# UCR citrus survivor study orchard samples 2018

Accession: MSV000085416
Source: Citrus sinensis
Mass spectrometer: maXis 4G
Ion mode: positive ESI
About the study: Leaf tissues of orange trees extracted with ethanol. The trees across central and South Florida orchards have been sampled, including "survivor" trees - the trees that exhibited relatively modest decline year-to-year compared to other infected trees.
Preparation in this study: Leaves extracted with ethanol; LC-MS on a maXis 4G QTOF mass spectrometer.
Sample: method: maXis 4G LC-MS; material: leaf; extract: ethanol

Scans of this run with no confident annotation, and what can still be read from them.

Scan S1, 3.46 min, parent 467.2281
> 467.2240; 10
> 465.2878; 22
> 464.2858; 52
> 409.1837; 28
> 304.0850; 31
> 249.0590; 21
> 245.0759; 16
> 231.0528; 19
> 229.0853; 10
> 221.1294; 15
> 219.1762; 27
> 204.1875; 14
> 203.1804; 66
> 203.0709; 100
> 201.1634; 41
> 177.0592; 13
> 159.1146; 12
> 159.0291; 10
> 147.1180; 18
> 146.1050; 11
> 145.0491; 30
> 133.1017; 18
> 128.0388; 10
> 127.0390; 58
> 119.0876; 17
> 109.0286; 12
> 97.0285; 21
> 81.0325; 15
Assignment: Ion formula probably C24H35O9+. (p = 0.82).
Assigned peaks: 467.2240 precursor | 229.0853 C14H13O3+ | 204.1875 C15H24+• | 203.1804 C15H23+ | 203.0709 C12H11O3+ | 201.1634 C15H21+ | 159.0291 C6H7O5+ | 145.0491 C6H9O4+ | 133.1017 C10H13+ | 127.0390 C6H7O3+ | 109.0286 C6H5O2+ | 97.0285 C5H5O2+

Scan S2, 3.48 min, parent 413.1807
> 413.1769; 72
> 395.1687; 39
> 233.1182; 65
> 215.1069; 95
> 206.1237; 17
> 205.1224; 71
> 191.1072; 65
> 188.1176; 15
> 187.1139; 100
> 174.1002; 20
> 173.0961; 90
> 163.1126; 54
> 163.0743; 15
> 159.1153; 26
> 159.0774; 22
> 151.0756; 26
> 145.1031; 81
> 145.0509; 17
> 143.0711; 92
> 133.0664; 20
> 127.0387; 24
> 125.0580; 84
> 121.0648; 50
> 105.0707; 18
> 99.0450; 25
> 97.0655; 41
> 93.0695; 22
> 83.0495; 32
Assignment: Losses from the precursor: C6H12O6 to 233.1182. Fragments with one fitting formula: 151.0756 C9H11O2+, 145.0509 C7H5N4+, 127.0387 C6H7O3+, 121.0648 C8H9O+, 93.0695 C7H9+, 83.0495 C5H7O+.

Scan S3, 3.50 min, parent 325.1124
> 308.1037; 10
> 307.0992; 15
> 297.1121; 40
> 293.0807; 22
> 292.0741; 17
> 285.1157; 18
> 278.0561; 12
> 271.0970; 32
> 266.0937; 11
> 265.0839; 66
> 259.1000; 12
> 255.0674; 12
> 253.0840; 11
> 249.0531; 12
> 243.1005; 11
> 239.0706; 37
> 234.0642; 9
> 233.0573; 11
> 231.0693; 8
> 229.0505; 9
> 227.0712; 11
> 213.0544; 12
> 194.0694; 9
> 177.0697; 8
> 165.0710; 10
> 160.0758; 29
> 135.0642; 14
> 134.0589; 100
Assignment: Unknown.

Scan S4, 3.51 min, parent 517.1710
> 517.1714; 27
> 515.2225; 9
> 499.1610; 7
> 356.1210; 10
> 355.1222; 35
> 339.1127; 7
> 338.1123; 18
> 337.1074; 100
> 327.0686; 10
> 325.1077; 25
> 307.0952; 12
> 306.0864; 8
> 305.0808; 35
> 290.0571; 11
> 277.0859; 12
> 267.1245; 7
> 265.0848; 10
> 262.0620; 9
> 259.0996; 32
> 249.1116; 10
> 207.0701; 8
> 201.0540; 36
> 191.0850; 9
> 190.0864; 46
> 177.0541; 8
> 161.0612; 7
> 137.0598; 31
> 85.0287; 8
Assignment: Composition C26H29O11+; not identified further. A better scan would help confirm this. (p = 0.92).
Assigned peaks: 517.1714 precursor | 499.1610 C26H27O10+ (H2O lost) | 337.1074 C20H17O5+ (C6H12O6 lost) | 325.1077 C19H17O5+ (C7H12O6 lost) | 305.0808 C19H13O4+ | 290.0571 C18H10O4+• | 277.0859 C18H13O3+ | 249.1116 C14H17O4+ | 201.0540 C12H9O3+ | 191.0850 C15H11+ | 177.0541 C10H9O3+ | 137.0598 C8H9O2+ | 85.0287 C4H5O2+

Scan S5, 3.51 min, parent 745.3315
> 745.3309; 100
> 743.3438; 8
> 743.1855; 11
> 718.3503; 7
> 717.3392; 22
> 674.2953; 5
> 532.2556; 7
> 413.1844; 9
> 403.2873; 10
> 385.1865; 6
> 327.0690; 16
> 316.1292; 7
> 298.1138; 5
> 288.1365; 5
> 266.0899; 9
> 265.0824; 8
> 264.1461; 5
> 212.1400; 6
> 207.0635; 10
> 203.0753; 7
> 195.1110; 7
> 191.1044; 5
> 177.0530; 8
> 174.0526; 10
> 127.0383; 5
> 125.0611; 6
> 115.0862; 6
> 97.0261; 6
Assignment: Fragments with one fitting formula: 115.0862 C5H11N2O+.

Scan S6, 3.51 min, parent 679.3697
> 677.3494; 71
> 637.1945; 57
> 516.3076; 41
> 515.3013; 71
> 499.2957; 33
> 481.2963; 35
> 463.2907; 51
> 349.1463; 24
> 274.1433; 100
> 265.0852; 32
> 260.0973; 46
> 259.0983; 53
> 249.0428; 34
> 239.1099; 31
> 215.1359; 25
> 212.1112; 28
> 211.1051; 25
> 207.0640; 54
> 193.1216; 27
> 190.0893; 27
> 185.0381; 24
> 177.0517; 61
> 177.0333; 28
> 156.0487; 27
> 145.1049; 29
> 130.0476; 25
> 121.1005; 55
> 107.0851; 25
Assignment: Composition C36H55O12+; not identified further. A better scan would help confirm this.

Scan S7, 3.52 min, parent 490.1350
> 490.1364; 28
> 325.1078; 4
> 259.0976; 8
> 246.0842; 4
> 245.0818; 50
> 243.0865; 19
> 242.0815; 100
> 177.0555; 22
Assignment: No confident match or formula.

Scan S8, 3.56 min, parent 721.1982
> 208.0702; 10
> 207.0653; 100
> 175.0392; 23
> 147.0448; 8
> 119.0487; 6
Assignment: Ion formula probably C33H37O18+. (p = 0.67).
Assigned peaks: 207.0653 C11H11O4+ | 175.0392 C10H7O3+ | 147.0448 C9H7O2+ | 119.0487 C8H7O+

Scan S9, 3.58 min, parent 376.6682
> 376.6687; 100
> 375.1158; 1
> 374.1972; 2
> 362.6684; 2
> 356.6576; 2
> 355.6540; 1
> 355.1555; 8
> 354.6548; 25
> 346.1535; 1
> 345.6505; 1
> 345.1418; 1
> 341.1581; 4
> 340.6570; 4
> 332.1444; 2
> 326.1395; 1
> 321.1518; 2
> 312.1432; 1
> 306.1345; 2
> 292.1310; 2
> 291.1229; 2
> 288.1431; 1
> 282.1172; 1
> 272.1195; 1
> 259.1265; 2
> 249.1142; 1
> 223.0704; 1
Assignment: Likely inorganic or metal-containing ion. A better scan would help confirm this. (p = 0.78)

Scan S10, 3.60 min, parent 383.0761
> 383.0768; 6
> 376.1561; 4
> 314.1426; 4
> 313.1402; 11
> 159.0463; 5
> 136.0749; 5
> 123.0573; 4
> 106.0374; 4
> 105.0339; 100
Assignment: Ion formula probably C20H15O8+. A better scan would help confirm this. (p = 0.72).
Assigned peaks: 383.0768 precursor | 105.0339 C7H5O+
Candidates for C20H14O8 [M+H]+, with the chance of each: (3,8-diacetyloxy-2-oxochromen-4-yl) benzoate, CC(=O)Oc1c(OC(=O)c2ccccc2)c2cccc(OC(C)=O)c2oc1=O (12%) | (4,8-diacetyloxy-2-oxochromen-3-yl) benzoate, CC(=O)Oc1c(OC(=O)c2ccccc2)c(=O)oc2c(OC(C)=O)cccc12 (11%) | (4,5-diacetyloxy-2-oxochromen-3-yl) benzoate, CC(=O)Oc1cccc2oc(=O)c(OC(=O)c3ccccc3)c(OC(C)=O)c12 (8%) | (3,7-diacetyloxy-2-oxochromen-4-yl) benzoate, CC(=O)Oc1ccc2c(OC(=O)c3ccccc3)c(OC(C)=O)c(=O)oc2c1 (6%) | (3,5-diacetyloxy-2-oxochromen-4-yl) benzoate, CC(=O)Oc1c(OC(=O)c2ccccc2)c2c(OC(C)=O)cccc2oc1=O (6%) | not listed (57%)

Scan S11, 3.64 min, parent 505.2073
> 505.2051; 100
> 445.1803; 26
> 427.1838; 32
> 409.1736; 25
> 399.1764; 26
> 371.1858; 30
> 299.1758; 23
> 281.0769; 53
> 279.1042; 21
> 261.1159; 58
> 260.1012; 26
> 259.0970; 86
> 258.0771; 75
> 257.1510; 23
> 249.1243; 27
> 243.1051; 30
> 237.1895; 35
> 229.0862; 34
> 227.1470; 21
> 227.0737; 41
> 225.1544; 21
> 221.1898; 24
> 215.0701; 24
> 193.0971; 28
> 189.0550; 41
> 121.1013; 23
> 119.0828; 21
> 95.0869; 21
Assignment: Ion formula probably C26H33O10+. A better scan would help confirm this.

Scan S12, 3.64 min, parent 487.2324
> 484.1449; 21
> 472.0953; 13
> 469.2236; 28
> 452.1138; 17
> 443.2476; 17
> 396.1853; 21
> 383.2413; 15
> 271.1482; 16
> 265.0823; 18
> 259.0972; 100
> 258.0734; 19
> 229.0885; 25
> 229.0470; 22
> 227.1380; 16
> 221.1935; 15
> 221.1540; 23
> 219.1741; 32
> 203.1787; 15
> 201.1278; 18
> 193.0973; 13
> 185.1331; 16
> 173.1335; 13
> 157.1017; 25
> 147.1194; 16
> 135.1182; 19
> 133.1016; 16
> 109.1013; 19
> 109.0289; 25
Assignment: Ion formula probably C27H35O8+.

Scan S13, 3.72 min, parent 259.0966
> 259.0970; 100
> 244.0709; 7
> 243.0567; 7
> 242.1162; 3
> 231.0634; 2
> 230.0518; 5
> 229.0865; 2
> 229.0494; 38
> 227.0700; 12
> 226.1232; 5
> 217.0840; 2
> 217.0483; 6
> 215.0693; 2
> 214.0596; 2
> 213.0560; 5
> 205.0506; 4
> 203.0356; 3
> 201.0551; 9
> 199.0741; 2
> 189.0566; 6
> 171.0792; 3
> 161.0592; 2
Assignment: Ion C15H15O4+, likely [M+H]+ of C15H14O4; structure open. A better scan would help confirm this. (p = 0.91).
Assigned peaks: 259.0970 precursor | 229.0865 C14H13O3+ (CH2O lost) | 229.0494 C13H9O4+ (C2H6 lost) | 227.0700 C14H11O3+ (CH4O lost) | 205.0506 C11H9O4+ (C4H6 lost) | 201.0551 C12H9O3+ (C3H6O lost) | 161.0592 C10H9O2+ (C5H6O2 lost)
Candidates for C15H14O4 [M+H]+, with the chance of each: 5-Methoxyseselin, COc1cc2c(c3oc(=O)ccc13)C=CC(C)(C)O2 (5%) | Xanthoxyletin, COc1c2c(cc3oc(=O)ccc13)OC(C)(C)C=C2 (5%) | not listed (90%)

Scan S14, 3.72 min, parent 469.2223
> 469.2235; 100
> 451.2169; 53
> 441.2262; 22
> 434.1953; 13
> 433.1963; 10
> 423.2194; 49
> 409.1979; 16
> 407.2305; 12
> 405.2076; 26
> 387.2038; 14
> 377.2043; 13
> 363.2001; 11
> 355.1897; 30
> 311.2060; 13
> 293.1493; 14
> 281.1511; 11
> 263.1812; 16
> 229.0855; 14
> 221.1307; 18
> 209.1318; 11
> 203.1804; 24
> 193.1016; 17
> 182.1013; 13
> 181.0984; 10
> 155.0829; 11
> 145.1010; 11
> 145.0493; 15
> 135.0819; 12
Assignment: Composition C27H33O7+; not identified further.

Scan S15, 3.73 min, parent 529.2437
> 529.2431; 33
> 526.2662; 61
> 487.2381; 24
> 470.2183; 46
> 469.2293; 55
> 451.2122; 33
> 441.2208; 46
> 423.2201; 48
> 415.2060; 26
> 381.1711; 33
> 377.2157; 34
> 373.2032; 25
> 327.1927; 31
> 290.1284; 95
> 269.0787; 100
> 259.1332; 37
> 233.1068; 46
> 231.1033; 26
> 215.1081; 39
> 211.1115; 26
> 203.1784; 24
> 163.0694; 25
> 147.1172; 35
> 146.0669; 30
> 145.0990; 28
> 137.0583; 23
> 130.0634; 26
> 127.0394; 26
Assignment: Ion formula probably C29H37O9+. Another ion of the same compound would help confirm this.

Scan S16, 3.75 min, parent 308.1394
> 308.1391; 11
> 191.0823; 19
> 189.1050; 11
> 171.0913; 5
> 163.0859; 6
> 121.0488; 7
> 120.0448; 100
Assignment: Ion C18H18N3O2+, likely [M+H]+ of C18H17N3O2; structure open. (p = 0.89).
Assigned peaks: 308.1391 precursor | 191.0823 C10H11N2O2+ (C8H7N lost) | 171.0913 C11H11N2+ (C7H7NO2 lost) | 163.0859 C9H11N2O+ (C9H7NO lost) | 120.0448 C7H6NO+ (C11H12N2O lost)

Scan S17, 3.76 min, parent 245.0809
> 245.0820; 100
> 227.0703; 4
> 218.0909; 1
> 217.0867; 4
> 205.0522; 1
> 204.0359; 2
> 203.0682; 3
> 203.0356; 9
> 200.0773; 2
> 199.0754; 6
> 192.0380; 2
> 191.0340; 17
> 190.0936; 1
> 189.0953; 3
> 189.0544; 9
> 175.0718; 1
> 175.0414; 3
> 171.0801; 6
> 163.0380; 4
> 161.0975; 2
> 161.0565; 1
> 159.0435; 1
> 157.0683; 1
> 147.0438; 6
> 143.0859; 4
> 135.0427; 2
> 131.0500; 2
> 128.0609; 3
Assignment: Ion C14H13O4+, likely [M+H]+ of C14H12O4; structure open. Likely class: Coumarins and derivatives. (p = 0.87).
Assigned peaks: 245.0820 precursor | 227.0703 C14H11O3+ (H2O lost) | 217.0867 C13H13O3+ (CO lost) | 199.0754 C13H11O2+ (CH2O2 lost) | 191.0340 C10H7O4+ (C4H6 lost) | 189.0544 C11H9O3+ (C3H4O lost) | 171.0801 C12H11O+ (C2H2O3 lost) | 159.0435 C10H7O2+ (C4H6O2 lost) | 147.0438 C9H7O2+ (C5H6O2 lost) | 143.0859 C11H11+ (C3H2O4 lost) | 131.0500 C9H7O+ (C5H6O3 lost)

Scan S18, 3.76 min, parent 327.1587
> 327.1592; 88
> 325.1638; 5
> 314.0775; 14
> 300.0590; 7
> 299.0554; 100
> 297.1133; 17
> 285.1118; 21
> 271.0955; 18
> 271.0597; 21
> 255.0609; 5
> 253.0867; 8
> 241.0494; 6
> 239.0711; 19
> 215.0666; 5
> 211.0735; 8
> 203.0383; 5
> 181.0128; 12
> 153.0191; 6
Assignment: Composition C20H23O4+; not identified further. A better scan would help confirm this.

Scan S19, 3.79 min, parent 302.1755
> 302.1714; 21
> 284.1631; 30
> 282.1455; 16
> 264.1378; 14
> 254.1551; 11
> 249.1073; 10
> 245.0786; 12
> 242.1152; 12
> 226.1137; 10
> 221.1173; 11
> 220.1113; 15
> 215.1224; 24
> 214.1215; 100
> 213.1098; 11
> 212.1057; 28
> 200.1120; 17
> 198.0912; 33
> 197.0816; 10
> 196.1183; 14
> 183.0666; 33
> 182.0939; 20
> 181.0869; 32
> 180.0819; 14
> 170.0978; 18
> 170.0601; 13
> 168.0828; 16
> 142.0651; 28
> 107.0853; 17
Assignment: Ion formula probably C18H24NO3+.
